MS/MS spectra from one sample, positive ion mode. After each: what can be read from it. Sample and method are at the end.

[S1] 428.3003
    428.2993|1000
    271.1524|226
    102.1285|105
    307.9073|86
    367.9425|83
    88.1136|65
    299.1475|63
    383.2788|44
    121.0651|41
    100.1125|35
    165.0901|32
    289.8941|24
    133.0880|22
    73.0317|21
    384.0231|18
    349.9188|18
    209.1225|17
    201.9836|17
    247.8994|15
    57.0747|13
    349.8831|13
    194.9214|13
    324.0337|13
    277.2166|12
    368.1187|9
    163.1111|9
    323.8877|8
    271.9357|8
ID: Precursor loses CH3NO to 383.2788. Fragments with one fitting formula: 102.1285 C6H16N+, 100.1125 C6H14N+. Formula: undetermined. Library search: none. Retention time: 238 s.

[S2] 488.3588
    488.3569|1000 <precursor>
    471.3336|286 <C26H47O7+ (loss of NH3)>
    359.2000|100
    359.2180|58
    233.1881|34
    89.0597|29
    165.0919|23 <C10H13O2+>
    277.2273|22
    147.0798|21 <C10H11O+>
    98.0959|17
    133.0850|15
ID: Tentatively CC(C)(C)CC(C)(C)c1ccc(OCCOCCOCCOCCOCCOCCO)cc1 or a related isomer (C26H46O7, [M+NH4]+). Likely class: Benzene and substituted derivatives. Retention time: 248 s.
Ranked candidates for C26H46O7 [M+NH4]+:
- 0.44 CC(C)(C)CC(C)(C)c1ccc(OCCOCCOCCOCCOCCOCCO)cc1
- 0.56 none of these

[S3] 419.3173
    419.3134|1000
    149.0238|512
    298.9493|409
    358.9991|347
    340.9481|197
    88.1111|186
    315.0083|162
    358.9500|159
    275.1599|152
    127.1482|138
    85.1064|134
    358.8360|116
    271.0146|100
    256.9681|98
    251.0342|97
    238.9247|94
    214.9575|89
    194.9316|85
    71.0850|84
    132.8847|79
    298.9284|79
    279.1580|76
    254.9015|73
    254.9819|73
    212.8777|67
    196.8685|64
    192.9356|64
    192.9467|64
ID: Composition C26H43O4+; not identified further. A better scan would help confirm this. Retention time: 256 s.

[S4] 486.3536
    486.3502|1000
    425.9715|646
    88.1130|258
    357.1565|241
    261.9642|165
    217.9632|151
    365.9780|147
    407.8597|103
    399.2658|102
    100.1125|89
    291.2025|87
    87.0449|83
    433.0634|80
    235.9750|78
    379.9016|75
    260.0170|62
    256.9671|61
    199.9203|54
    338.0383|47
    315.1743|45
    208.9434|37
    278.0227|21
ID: Fragments with one fitting formula: 100.1125 C6H14N+, 88.1130 C5H14N+, 87.0449 C4H7O2+. Formula: undetermined. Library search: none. Retention time: 259 s.

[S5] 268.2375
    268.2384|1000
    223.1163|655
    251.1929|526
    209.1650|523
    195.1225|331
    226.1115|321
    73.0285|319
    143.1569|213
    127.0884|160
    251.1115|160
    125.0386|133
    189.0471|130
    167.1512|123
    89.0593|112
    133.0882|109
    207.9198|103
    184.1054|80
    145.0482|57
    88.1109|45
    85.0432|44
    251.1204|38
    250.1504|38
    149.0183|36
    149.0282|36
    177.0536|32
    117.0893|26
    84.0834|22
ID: Precursor loses C3H9N to 209.1650. Fragments with one fitting formula: 88.1109 C5H14N+. Formula: undetermined. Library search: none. Retention time: 268 s.

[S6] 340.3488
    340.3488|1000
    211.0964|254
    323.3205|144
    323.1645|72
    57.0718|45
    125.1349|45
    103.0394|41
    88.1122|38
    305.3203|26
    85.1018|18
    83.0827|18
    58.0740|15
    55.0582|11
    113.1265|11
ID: Fragments with one fitting formula: 103.0394 C4H7O3+, 88.1122 C5H14N+, 85.1018 C6H13+. Formula: undetermined. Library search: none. Retention time: 270 s.

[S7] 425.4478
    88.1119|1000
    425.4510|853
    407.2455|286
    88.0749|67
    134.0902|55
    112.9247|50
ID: Fragments with one fitting formula: 88.1119 C5H14N+, 88.0749 C4H10NO+. Formula candidates: C27H57N2O+, score 0.13. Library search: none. Retention time: 271 s.

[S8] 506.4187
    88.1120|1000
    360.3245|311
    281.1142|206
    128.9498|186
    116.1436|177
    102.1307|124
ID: Fragments with one fitting formula: 116.1436 C7H18N+, 88.1120 C5H14N+. Formula candidates: C31H56NO4+, score 0.44. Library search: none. Retention time: 275 s.

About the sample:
Sample: run type: standard; method: QTOF positive mode; material: lipid standards
Project: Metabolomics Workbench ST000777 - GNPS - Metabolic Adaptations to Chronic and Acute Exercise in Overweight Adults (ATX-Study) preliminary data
Tags: Metabolomics Workbench, ST000777, MS analysis
